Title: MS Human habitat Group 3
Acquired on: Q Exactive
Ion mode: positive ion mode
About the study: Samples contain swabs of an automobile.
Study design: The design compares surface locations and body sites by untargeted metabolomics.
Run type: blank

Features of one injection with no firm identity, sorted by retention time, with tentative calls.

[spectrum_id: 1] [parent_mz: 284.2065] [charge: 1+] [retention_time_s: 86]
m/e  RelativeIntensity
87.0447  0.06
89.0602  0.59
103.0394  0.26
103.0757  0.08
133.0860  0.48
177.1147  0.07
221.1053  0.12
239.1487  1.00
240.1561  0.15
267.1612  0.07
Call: Losses from the precursor: C2H7N to 239.1487. Likely formula C12H26O6 ([M+NH4]+, ion C12H30NO6+). Estimated probability 0.87.

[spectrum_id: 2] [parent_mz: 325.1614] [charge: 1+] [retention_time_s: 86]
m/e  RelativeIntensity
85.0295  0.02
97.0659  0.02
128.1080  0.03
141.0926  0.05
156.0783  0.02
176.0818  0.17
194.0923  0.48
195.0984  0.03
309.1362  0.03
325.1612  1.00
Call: Best ion formula, uncertain: C15H26NaO6+. This spectrum alone may not be enough to confirm it. Estimated probability 0.60.

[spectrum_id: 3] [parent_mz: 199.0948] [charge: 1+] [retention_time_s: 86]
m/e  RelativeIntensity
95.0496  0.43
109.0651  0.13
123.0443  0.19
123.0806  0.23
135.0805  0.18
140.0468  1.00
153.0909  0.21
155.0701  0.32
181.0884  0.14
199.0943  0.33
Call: Losses from the precursor: CH2O2 to 153.0909. Low-mass fragments fit 135.0805 C9H11O+, 123.0443 C7H7O2+, 109.0651 C7H9O+.

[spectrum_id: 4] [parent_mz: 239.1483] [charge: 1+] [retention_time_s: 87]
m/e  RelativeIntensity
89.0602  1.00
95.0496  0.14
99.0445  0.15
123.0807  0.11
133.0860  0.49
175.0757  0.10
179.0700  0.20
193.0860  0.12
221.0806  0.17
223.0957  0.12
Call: [M+H]+ of C10H22O6; best candidate, uncertain: pentaethylene glycol, OCCOCCOCCOCCOCCO. Estimated probability 0.52.
Chance of each structure for C10H22O6 [M+H]+: pentaethylene glycol, OCCOCCOCCOCCOCCO (0.52); other (0.48)

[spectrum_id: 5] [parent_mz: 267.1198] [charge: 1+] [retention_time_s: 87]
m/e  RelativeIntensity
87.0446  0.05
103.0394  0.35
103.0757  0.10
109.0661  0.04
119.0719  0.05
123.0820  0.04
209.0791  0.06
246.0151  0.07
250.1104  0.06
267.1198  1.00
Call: Best ion formula, uncertain: C12H20NaO5+. A better scan would help confirm this. Estimated probability 0.81.

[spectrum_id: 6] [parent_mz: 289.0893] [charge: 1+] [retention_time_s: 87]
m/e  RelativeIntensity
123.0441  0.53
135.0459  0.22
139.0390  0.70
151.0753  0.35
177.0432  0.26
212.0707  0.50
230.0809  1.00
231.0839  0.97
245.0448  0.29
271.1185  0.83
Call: Low-mass fragments fit 139.0390 C7H7O3+, 123.0441 C7H7O2+.

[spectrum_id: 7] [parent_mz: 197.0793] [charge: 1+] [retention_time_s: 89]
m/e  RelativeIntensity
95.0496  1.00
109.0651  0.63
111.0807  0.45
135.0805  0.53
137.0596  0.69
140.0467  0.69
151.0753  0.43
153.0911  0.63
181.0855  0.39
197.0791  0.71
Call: Losses from the precursor: CH2O2 to 151.0753, C2H4O2 to 137.0596. Low-mass fragments fit 135.0805 C9H11O+, 111.0807 C7H11O+, 109.0651 C7H9O+.

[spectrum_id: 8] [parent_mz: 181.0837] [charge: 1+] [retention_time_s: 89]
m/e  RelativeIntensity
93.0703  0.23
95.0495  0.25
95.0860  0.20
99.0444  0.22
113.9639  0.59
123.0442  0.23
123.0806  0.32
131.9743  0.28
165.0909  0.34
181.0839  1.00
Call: Best ion formula, uncertain: C8H14NaO3+. This spectrum alone may not be enough to confirm it.

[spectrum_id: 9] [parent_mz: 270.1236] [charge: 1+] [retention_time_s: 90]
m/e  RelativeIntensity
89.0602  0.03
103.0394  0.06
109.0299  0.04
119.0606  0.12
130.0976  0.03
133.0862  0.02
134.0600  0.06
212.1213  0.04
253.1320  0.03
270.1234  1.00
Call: Likely formula C15H15N3O2 ([M+H]+, ion C15H16N3O2+).

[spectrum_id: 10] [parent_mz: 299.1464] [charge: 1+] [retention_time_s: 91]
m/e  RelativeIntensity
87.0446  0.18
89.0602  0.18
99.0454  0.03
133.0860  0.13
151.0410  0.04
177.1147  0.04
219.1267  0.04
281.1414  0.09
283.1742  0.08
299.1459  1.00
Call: Low-mass fragments fit 133.0860 C6H13O3+, 89.0602 C4H9O2+, 87.0446 C4H7O2+. Often a marker: 133.0860 (polyethylene glycol unit), 89.0602 (polyethylene glycol unit); isomers are possible.

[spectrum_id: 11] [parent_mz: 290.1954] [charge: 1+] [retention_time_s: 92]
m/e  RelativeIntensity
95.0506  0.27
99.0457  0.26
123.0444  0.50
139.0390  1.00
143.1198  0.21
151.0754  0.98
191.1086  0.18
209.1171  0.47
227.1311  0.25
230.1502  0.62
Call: Best ion formula, uncertain: C14H28NO5+. Estimated probability 0.56.

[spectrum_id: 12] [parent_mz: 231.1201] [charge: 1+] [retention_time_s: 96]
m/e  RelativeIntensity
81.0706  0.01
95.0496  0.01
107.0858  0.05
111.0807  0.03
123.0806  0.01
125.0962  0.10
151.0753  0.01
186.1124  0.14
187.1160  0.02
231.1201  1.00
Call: Likely formula C9H20O5 ([M+Na]+, ion C9H20NaO5+). This ion alone may not settle the call. Estimated probability 0.92.

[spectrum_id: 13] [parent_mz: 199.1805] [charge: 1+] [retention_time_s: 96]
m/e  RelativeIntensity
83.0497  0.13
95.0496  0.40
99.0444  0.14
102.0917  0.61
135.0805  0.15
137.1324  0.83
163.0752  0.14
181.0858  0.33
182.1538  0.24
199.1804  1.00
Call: Losses from the precursor: NH3 to 182.1538. Likely formula C11H19NO ([M+NH4]+, ion C11H23N2O+). Estimated probability 0.82.

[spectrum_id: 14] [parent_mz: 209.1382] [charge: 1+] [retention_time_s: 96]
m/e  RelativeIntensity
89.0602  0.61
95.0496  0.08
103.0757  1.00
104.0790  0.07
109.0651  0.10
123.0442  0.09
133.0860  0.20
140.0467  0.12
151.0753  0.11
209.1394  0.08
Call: [M+H]+ of C9H20O5, probably COCCOCCOCCOCCO. Likely class: Organooxygen compounds. Estimated probability 0.78.
Chance of each structure for C9H20O5 [M+H]+: COCCOCCOCCOCCO (0.78); other (0.22)

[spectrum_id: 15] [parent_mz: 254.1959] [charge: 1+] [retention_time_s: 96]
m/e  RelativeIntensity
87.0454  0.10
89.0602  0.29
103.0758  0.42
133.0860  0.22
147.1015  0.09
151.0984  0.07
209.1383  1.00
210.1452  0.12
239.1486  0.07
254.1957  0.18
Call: Losses from the precursor: C2H7N to 209.1383. Likely formula C11H24O5 ([M+NH4]+, ion C11H28NO5+). Estimated probability 0.76.

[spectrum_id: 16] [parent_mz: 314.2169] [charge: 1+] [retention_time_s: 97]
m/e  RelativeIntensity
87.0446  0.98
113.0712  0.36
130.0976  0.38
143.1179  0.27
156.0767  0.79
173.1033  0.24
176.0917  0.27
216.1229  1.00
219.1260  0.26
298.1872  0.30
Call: Best ion formula, uncertain: C13H32NO7+. This spectrum alone may not be enough to confirm it. Estimated probability 0.68.

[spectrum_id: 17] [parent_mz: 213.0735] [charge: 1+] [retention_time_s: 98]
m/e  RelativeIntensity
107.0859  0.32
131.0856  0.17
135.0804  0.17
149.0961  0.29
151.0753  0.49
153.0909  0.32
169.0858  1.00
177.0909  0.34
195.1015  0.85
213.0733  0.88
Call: Best ion formula, uncertain: C8H14NaO5+. This ion alone may not settle the call. Some main peaks are unassigned, so the spectrum may be mixed.

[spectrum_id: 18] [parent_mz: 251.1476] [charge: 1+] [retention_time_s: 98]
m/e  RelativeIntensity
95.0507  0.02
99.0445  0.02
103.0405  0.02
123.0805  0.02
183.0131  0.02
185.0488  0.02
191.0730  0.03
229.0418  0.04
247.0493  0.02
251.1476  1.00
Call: Ion formula C10H20N4NaO2+; adduct and structure open. This ion alone may not settle the call.

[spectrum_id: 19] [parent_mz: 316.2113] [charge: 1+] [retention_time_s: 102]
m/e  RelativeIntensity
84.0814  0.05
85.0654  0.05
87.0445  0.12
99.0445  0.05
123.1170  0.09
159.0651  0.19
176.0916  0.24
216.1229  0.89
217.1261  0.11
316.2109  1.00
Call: [M+H]+ of C16H29NO5; best candidate, uncertain: COC(=O)CCC(=O)OCCN1C(C)(C)CC(O)CC1(C)C. Estimated probability 0.63.
Chance of each structure for C16H29NO5 [M+H]+: COC(=O)CCC(=O)OCCN1C(C)(C)CC(O)CC1(C)C (0.63); C=C(CC(=O)OC)OOCCN1C(C)(C)CC(O)CC1(C)C (0.06); COC(=O)CCC(=O)OCCN1C(C)(C)CCC(O)C1(C)C (0.03); other (0.28)

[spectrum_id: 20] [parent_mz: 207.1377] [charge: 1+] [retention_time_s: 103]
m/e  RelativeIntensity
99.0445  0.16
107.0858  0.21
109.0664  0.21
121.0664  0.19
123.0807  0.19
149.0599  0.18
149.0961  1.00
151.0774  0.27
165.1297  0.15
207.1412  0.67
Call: Low-mass fragments fit 149.0961 C10H13O+, 107.0858 C8H11+, 99.0445 C5H7O2+. Tentative formulas, best first: C13H19O2+ (62% of fragment height).

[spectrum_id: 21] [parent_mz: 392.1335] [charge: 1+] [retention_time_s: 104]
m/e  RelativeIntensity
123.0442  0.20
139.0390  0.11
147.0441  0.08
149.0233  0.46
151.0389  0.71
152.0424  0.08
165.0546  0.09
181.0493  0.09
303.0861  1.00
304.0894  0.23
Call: Likely formula C19H18O8 ([M+NH4]+, ion C19H22NO8+). Estimated probability 0.89.

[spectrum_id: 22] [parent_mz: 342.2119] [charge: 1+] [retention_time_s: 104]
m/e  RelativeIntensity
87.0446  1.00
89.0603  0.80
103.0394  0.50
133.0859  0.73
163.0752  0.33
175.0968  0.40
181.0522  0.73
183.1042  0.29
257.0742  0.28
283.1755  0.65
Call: Best ion formula, uncertain: C14H32NO8+. Estimated probability 0.82.

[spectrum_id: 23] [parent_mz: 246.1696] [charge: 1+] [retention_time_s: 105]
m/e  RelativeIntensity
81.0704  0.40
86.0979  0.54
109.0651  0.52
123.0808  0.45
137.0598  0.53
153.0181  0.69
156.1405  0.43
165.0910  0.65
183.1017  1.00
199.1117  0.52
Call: Ion formula C12H24NO4+; adduct and structure open.

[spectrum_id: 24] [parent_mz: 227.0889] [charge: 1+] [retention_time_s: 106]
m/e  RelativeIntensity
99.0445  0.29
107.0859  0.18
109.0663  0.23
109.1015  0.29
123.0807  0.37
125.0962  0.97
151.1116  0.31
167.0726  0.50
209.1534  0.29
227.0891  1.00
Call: Likely formula C9H16O5 ([M+Na]+, ion C9H16NaO5+). This ion alone may not settle the call. Estimated probability 0.85.

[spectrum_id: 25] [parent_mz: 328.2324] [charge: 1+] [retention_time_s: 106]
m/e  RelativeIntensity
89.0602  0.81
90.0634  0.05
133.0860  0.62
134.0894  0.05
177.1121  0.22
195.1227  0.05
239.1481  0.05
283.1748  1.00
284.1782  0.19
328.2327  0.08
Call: Losses from the precursor: C2H7N to 283.1748. [M+NH4]+ of C14H30O7; best candidate, uncertain: CCOCCOCCOCCOCCOCCOCCO. Likely class: Organooxygen compounds. Estimated probability 0.62.
Chance of each structure for C14H30O7 [M+NH4]+: CCOCCOCCOCCOCCOCCOCCO (0.62); other (0.38)

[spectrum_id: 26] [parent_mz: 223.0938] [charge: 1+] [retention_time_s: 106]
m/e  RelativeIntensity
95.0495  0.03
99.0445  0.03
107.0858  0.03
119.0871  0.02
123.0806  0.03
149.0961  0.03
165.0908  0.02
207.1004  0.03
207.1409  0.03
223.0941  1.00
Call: Likely formula C10H16O4 ([M+Na]+, ion C10H16NaO4+). Estimated probability 0.86.

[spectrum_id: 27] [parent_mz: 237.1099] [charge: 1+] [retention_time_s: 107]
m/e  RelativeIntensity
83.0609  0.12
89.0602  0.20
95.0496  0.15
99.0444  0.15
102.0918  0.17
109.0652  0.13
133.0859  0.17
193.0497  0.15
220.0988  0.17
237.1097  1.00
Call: Best ion formula, uncertain: C11H18NaO4+. This spectrum alone may not be enough to confirm it.

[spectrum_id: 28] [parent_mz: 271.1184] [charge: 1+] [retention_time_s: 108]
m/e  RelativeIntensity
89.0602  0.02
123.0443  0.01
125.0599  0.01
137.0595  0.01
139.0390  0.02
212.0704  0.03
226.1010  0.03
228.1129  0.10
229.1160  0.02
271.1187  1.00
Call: Losses from the precursor: HNCO to 228.1129, C6H10O4 to 125.0599. Low-mass fragments fit 139.0390 C7H7O3+, 125.0599 C7H9O2+, 123.0443 C7H7O2+, 89.0602 C4H9O2+. Often a marker: 89.0602 (polyethylene glycol unit); isomers are possible. Tentative formulas, best first: C14H15N4O2+ (55% of fragment height).

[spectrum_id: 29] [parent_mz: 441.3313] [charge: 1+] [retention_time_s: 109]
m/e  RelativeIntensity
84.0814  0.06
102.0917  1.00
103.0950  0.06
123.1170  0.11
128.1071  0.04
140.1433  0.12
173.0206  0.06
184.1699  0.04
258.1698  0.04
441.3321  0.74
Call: Likely formula C24H44N2O5 ([M+H]+, ion C24H45N2O5+). Likely class: Piperidines. Estimated probability 0.89.
Chance of each structure for C24H44N2O5 [M+H]+: CC1(C)CC(OC(=O)CCC(=O)OC2CC(C)(C)N(CCO)C(C)(C)C2)CC(C)(C)N1 (in silico) (0.16); other (0.84)

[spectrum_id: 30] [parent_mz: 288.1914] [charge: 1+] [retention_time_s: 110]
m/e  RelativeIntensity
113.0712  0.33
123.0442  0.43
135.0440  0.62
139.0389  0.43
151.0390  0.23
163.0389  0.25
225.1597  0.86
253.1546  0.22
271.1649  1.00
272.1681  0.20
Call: Losses from the precursor: NH3 to 271.1649, H2O + NH3 to 253.1546. Likely formula C13H25N3O4 ([M+H]+, ion C13H26N3O4+). Likely class: Carboxylic acids and derivatives. Estimated probability 0.87.
Chance of each structure for C13H25N3O4 [M+H]+: Citrulline-C7:0, CCCCCCC(=O)NC(CCCNC(N)=O)C(=O)O (in silico) (0.10); other (0.90)
